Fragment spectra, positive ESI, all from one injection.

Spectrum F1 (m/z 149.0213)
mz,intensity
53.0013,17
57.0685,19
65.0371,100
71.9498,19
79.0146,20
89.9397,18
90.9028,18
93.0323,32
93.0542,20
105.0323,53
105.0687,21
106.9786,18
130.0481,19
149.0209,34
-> Tentative composition C8H5O3+. Some main peaks are unassigned, so the spectrum may be mixed. RT = 4.0 min

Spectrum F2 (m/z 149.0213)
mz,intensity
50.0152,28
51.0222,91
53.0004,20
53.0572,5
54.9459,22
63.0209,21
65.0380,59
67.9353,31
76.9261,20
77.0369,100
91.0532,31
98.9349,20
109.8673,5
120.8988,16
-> Tentative composition C8H5O3+. A better scan would help confirm this. Estimated probability 0.65. RT = 4.0 min.
Peak formulas, by exact mass: 50.0152 C4H2+• | 51.0222 C4H3+ (loss of C4H2O3) | 65.0380 C5H5+ (loss of C3O3) | 77.0369 C6H5+ (loss of C2O3)

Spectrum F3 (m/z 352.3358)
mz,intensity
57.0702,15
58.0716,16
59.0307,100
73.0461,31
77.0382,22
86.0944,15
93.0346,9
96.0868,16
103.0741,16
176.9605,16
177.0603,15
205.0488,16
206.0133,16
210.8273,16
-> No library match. No confident formula. By mass alone: 77.0382 C6H5+, 57.0702 C4H9+. RT = 4.1 min

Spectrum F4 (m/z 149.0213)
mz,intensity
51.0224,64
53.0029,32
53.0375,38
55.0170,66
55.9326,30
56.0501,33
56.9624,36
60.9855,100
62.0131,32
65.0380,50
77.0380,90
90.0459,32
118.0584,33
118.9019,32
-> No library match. No confident formula. By mass alone: 77.0380 C6H5+, 65.0380 C5H5+, 55.0170 C3H3O+, 53.0375 C4H5+, 51.0224 C4H3+. RT = 4.1 min

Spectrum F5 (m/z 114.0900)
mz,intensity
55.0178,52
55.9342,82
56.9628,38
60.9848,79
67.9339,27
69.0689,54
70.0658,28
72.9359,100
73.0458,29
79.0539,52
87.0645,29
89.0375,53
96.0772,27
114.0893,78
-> Composition C6H12NO+; not identified further. A better scan would help confirm this. Some main peaks are unassigned, so the spectrum may be mixed. RT = 4.1 min

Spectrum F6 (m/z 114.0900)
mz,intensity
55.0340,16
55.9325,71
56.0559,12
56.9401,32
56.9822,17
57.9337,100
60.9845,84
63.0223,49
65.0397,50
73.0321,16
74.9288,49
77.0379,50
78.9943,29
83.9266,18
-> Tentative composition C6H12NO+. A better scan would help confirm this. Some main peaks are unassigned, so the spectrum may be mixed. RT = 4.1 min

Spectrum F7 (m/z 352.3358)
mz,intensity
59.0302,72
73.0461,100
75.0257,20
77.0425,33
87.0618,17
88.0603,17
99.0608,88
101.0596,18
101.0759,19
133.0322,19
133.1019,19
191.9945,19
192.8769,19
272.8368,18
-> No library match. No confident formula. By mass alone: 101.0596 C5H9O2+. RT = 4.2 min

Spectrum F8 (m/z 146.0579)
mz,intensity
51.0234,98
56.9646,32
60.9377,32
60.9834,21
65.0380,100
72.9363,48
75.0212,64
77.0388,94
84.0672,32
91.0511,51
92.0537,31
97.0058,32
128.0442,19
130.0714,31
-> Tentative composition C9H8NO+. A better scan would help confirm this. Some main peaks are unassigned, so the spectrum may be mixed. RT = 4.2 min

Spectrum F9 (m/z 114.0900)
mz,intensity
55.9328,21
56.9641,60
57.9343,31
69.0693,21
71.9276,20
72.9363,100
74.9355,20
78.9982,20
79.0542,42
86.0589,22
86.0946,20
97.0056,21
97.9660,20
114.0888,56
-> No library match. No confident formula. Neutral losses: CO to 86.0946, C2H4 to 86.0589, H2O + NH3 to 79.0542, CH3NO to 69.0693. By mass alone: 86.0589 C4H8NO+, 69.0693 C5H9+. RT = 4.2 min

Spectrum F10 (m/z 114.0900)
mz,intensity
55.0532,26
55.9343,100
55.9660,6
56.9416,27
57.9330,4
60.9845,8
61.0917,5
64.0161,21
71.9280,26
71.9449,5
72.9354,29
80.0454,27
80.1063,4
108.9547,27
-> Likely inorganic or metal-containing ion. Estimated probability 0.80. RT = 4.2 min

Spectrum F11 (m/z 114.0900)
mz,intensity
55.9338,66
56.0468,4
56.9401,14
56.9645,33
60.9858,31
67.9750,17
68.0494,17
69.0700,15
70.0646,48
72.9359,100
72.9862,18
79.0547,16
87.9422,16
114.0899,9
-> Tentative composition C6H12NO+. Some main peaks are unassigned, so the spectrum may be mixed. RT = 4.3 min

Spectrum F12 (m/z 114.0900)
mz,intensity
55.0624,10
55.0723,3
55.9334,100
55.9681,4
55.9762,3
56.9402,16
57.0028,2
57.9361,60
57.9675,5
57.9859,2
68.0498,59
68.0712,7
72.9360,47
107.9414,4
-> Likely inorganic or metal-containing ion. Estimated probability 0.80. RT = 4.3 min

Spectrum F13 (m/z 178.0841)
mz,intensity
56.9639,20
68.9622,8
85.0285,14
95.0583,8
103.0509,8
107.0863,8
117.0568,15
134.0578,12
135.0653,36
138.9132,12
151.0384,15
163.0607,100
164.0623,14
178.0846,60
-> Tentative composition C10H12NO2+. Estimated probability 0.59. RT = 4.3 min.
Peak formulas, by exact mass: 85.0285 C4H5O2+ (loss of C6H7N) | 117.0568 C8H7N+• | 163.0607 C9H9NO2+• | 178.0846 C10H12NO2+ (precursor)

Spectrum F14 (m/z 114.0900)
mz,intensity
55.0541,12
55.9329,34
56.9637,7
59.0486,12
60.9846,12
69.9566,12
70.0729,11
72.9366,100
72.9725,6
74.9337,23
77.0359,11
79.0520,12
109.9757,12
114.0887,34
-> Composition C6H12NO+; not identified further. A better scan would help confirm this. Some main peaks are unassigned, so the spectrum may be mixed. RT = 4.4 min

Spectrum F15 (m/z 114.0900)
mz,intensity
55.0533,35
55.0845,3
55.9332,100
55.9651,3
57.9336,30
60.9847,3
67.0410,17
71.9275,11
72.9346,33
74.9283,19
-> Composition C6H12NO+; not identified further. A better scan would help confirm this. Some main peaks are unassigned, so the spectrum may be mixed. RT = 4.4 min

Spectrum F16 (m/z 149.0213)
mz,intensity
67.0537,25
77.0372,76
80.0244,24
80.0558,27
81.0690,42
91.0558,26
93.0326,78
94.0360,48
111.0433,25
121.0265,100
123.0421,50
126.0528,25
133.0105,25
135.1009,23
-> Tentative composition C8H5O3+. A better scan would help confirm this. Some main peaks are unassigned, so the spectrum may be mixed. RT = 4.5 min

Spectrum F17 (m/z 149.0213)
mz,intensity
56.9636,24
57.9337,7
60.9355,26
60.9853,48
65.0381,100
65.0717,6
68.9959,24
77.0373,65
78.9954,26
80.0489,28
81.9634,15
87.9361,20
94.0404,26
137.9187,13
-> Tentative composition C8H5O3+. A better scan would help confirm this. Some main peaks are unassigned, so the spectrum may be mixed. RT = 4.5 min

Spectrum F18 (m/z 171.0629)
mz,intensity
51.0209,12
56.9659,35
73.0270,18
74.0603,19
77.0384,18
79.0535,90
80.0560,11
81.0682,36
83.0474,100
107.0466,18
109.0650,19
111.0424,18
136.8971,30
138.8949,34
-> Tentative composition C8H11O4+. Estimated probability 0.59. RT = 4.5 min.
Peak formulas, by exact mass: 73.0270 C3H5O2+ (loss of C5H6O2) | 77.0384 C6H5+ (loss of C2H6O4) | 79.0535 C6H7+ (loss of C2H4O4) | 81.0682 C6H9+ (loss of C2H2O4) | 83.0474 C5H7O+ (loss of C3H4O3) | 109.0650 C7H9O+ (loss of CH2O3) | 111.0424 C6H7O2+ (loss of C2H4O2)

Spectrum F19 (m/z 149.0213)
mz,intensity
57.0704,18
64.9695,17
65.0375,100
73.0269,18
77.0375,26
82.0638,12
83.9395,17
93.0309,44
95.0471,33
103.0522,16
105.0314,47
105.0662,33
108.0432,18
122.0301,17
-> Tentative composition C8H5O3+. A better scan would help confirm this. Some main peaks are unassigned, so the spectrum may be mixed. RT = 4.6 min

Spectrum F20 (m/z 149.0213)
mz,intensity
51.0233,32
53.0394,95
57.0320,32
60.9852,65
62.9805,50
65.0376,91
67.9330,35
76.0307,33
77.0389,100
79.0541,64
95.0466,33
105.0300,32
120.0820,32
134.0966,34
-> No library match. No confident formula. By mass alone: 77.0389 C6H5+, 65.0376 C5H5+, 57.0320 C3H5O+, 51.0233 C4H3+. RT = 4.6 min

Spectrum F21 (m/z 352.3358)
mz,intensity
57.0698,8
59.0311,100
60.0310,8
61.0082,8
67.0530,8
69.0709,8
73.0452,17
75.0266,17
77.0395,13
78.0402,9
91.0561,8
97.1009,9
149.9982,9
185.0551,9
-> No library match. No confident formula. By mass alone: 97.1009 C7H13+, 67.0530 C5H7+, 57.0698 C4H9+. RT = 4.6 min

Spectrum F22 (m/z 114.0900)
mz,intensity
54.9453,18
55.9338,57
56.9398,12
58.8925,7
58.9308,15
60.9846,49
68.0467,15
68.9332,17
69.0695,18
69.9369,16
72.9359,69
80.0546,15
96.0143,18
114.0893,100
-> Tentative composition C6H12NO+. A better scan would help confirm this. Some main peaks are unassigned, so the spectrum may be mixed. RT = 4.7 min

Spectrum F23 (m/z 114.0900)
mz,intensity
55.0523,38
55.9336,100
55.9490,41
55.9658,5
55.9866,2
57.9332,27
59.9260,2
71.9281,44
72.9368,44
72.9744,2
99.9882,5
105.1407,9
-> Likely inorganic or metal-containing ion. Estimated probability 0.80. RT = 4.7 min

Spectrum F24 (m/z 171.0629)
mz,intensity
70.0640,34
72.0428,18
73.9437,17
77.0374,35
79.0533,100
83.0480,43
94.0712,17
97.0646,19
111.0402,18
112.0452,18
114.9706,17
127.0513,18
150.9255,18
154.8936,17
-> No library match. No confident formula. By mass alone: 79.0533 C6H7+, 77.0374 C6H5+. RT = 4.7 min

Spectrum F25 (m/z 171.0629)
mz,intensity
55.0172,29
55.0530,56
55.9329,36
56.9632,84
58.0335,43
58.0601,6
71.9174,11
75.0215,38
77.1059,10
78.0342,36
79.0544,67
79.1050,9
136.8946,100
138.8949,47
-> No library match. No confident formula. By mass alone: 78.0342 C5H4N+, 55.0530 C4H7+, 55.0172 C3H3O+. RT = 4.7 min

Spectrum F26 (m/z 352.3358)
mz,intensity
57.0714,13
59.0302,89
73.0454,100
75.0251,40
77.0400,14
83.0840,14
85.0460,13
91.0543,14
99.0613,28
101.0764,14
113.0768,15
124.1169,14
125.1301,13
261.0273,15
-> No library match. No confident formula. By mass alone: 91.0543 C7H7+, 83.0840 C6H11+. RT = 4.7 min

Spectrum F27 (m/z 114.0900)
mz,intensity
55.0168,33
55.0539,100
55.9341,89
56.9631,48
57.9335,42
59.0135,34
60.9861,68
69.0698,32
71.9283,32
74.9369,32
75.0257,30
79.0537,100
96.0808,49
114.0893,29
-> Composition C6H12NO+; not identified further. A better scan would help confirm this. Some main peaks are unassigned, so the spectrum may be mixed. RT = 4.8 min

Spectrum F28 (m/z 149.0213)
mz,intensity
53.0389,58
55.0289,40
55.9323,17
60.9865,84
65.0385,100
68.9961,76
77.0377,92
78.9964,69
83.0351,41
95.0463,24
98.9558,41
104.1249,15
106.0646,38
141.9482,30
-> Tentative composition C8H5O3+. A better scan would help confirm this. Some main peaks are unassigned, so the spectrum may be mixed. RT = 4.8 min

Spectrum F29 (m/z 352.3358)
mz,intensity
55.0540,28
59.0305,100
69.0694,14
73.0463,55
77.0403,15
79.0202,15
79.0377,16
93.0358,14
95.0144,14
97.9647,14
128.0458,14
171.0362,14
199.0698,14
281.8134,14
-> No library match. No confident formula. By mass alone: 79.0377 C2H7O3+, 69.0694 C5H9+, 55.0540 C4H7+. RT = 4.9 min

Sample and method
Organism: Brachypodium distachyon
MS platform: 6520 Quadrupole Time-of-Flight LC/MS
Study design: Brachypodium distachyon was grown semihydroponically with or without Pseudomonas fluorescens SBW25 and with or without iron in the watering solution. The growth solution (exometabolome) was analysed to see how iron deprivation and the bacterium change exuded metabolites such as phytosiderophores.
This injection: material: plant growth solution; strain: Bd21 and SBW25
Dataset: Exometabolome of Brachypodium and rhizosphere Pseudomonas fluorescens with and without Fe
